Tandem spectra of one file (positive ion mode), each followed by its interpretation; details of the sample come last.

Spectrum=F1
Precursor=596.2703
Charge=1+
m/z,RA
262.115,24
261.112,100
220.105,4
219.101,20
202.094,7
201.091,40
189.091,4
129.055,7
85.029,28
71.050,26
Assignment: By mass alone: 129.055 C6H9O3+, 85.029 C4H5O2+. No confident formula. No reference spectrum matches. Eluted at 171 s.

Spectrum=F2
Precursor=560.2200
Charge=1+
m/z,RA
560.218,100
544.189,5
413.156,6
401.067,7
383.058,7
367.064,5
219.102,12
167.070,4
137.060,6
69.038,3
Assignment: Tentative composition C27H36NaO11+. The selected precursor is its M+1 isotope peak. (p = 0.69). Eluted at 128 s.

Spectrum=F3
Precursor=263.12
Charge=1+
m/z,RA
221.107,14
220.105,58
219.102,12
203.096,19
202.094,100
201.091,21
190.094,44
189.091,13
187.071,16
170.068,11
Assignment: No confident formula. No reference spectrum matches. Eluted at 172 s.

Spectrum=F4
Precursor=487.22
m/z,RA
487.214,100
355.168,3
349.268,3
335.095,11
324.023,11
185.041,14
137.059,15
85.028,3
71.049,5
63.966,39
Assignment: By mass alone: 85.028 C4H5O2+, 71.049 C4H7O+. No confident formula. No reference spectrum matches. Eluted at 117 s.

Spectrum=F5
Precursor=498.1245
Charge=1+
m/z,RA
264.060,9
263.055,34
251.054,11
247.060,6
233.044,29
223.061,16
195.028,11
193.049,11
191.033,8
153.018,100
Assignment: By mass alone: 153.018 C7H5O4+. No confident formula. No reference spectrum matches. Eluted at 104 s.

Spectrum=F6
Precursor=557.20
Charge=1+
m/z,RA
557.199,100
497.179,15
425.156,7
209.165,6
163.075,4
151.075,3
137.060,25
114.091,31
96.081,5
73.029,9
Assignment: By mass alone: 151.075 C9H11O2+, 114.091 C6H12NO+, 96.081 C6H10N+, 73.029 C3H5O2+. No confident formula. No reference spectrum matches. Eluted at 165 s.

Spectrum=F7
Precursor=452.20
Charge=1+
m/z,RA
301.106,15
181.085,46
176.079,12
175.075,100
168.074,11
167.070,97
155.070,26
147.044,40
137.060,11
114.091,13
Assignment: C23H31O9+; most likely C23H30O9 as [M+H]+. No structure assigned. The selected precursor is its M+1 isotope peak. (p = 0.82). Eluted at 120 s.

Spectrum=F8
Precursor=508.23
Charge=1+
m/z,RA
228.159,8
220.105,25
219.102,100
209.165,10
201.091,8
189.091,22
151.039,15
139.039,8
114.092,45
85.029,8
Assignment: By mass alone: 151.039 C8H7O3+, 114.092 C6H12NO+, 85.029 C4H5O2+. No confident formula. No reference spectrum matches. Eluted at 131 s.

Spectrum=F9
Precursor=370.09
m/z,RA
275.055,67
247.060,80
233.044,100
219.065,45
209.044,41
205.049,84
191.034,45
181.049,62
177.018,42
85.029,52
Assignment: By mass alone: 85.029 C4H5O2+. No confident formula. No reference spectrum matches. Eluted at 112 s.

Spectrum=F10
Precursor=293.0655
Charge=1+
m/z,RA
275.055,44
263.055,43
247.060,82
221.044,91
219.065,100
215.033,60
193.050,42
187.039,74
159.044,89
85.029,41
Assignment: By mass alone: 85.029 C4H5O2+. No confident formula. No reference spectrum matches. Eluted at 89 s.

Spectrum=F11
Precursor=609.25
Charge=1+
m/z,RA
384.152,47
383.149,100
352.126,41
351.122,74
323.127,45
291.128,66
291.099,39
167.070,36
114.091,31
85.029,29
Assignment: By mass alone: 114.091 C6H12NO+, 85.029 C4H5O2+. No confident formula. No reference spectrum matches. Eluted at 169 s.

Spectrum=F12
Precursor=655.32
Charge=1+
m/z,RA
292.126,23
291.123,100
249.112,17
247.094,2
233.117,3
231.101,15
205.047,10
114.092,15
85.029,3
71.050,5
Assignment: By mass alone: 114.092 C6H12NO+. No confident formula. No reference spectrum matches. Eluted at 169 s.

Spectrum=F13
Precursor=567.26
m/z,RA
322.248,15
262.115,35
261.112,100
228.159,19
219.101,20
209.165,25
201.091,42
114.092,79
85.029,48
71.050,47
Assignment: By mass alone: 114.092 C6H12NO+, 85.029 C4H5O2+. No confident formula. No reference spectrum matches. Eluted at 177 s.

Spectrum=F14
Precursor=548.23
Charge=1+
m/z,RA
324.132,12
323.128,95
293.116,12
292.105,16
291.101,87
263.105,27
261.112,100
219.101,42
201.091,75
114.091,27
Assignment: By mass alone: 114.091 C6H12NO+. No confident formula. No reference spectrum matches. Eluted at 175 s.

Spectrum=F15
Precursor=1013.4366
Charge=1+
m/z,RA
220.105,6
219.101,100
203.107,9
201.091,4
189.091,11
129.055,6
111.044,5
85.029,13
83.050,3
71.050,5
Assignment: By mass alone: 129.055 C6H9O3+, 85.029 C4H5O2+, 71.050 C4H7O+. No confident formula. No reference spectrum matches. Eluted at 130 s.

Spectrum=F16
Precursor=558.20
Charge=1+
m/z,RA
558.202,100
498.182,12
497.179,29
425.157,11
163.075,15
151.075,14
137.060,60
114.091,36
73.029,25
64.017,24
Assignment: By mass alone: 114.091 C6H12NO+, 73.029 C3H5O2+. No confident formula. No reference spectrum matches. Eluted at 166 s.

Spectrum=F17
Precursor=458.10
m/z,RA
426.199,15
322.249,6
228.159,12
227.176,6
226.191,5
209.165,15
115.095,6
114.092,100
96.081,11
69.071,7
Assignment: By mass alone: 114.092 C6H12NO+, 96.081 C6H10N+. No confident formula. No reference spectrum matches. Eluted at 163 s.

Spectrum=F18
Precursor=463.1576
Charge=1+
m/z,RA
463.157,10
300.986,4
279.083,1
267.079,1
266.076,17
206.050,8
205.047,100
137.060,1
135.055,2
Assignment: No confident formula. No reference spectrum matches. Eluted at 83 s.

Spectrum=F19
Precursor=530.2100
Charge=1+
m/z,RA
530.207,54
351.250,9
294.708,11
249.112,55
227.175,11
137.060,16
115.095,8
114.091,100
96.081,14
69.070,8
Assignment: By mass alone: 137.060 C8H9O2+, 114.091 C6H12NO+, 96.081 C6H10N+, 69.070 C5H9+. No confident formula. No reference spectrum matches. Eluted at 130 s.

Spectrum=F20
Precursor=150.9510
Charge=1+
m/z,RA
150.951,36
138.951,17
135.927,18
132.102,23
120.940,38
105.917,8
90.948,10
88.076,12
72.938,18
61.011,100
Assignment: Likely inorganic or metal-containing ion. A better scan would help confirm this. (p = 0.78). Eluted at 89 s.

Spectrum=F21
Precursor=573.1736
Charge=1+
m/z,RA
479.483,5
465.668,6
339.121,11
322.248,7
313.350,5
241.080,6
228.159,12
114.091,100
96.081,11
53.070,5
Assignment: By mass alone: 114.091 C6H12NO+, 96.081 C6H10N+. No confident formula. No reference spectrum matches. Eluted at 166 s.

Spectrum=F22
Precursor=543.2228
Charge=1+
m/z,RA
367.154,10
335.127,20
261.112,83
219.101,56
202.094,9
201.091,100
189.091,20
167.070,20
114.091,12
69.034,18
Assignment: By mass alone: 114.091 C6H12NO+, 69.034 C4H5O+. No confident formula. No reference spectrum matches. Eluted at 172 s.

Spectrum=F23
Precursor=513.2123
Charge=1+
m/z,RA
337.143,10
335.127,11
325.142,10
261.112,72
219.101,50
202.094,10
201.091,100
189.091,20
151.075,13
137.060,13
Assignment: No confident formula. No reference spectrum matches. Eluted at 175 s.

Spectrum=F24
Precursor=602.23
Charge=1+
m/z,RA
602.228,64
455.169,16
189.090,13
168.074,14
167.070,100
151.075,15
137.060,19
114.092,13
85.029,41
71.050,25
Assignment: C29H38NaO12+; most likely C29H38O12 as [M+Na]+. No structure assigned. The selected precursor is its M+1 isotope peak. (p = 0.81). Eluted at 171 s.

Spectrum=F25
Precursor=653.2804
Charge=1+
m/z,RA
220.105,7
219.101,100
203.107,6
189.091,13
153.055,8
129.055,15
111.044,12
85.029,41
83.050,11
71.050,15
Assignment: By mass alone: 153.055 C8H9O3+, 129.055 C6H9O3+, 111.044 C6H7O2+, 85.029 C4H5O2+, 83.050 C5H7O+, 71.050 C4H7O+. No confident formula. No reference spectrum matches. Eluted at 130 s.

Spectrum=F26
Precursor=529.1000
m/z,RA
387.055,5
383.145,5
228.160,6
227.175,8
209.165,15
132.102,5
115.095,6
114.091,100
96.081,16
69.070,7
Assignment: By mass alone: 114.091 C6H12NO+, 96.081 C6H10N+, 69.070 C5H9+. No confident formula. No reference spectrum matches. Eluted at 159 s.

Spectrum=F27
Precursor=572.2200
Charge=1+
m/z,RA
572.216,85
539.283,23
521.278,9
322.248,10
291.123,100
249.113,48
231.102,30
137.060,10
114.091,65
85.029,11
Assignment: By mass alone: 137.060 C8H9O2+, 114.091 C6H12NO+. No confident formula. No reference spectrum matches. Eluted at 171 s.

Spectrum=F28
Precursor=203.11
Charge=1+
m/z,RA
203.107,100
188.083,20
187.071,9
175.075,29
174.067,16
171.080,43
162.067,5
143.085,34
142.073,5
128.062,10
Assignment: No confident formula. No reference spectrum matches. Eluted at 175 s.

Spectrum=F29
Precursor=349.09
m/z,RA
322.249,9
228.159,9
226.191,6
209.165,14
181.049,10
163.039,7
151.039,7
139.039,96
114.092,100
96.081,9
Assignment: By mass alone: 139.039 C7H7O3+, 114.092 C6H12NO+, 96.081 C6H10N+. No confident formula. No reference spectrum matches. Eluted at 111 s.

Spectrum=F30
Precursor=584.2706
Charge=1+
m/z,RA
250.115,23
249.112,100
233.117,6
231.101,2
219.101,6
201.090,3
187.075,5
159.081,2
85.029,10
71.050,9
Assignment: By mass alone: 85.029 C4H5O2+, 71.050 C4H7O+. No confident formula. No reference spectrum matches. Eluted at 126 s.

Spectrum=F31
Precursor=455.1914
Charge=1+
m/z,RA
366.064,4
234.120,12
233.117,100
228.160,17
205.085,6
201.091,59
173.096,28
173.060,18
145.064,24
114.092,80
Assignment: By mass alone: 145.064 C10H9O+, 114.092 C6H12NO+. No confident formula. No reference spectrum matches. Eluted at 169 s.

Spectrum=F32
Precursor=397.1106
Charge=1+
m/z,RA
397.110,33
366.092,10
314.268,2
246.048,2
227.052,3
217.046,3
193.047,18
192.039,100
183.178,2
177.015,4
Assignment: No confident formula. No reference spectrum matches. Eluted at 83 s.

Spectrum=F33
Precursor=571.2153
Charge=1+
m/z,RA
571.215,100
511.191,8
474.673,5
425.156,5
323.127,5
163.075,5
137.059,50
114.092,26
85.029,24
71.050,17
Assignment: By mass alone: 114.092 C6H12NO+, 85.029 C4H5O2+, 71.050 C4H7O+. No confident formula. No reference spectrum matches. Eluted at 173 s.

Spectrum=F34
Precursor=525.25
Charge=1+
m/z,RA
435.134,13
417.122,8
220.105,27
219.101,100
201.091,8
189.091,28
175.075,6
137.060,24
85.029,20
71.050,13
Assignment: By mass alone: 137.060 C8H9O2+, 85.029 C4H5O2+. No confident formula. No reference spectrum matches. Eluted at 131 s.

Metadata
Sample origin: Euphorbiaceae
Instrument: Q-Exactive Plus
Preparation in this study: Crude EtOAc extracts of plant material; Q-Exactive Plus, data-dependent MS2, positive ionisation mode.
Material: plant crude extract
Setting: New Caledonia
Extract: ethyl acetate
Method: Q-Exactive Plus, ddMS2, positive mode
Data set: New Caledonian Euphorbiaceae part1
Accession: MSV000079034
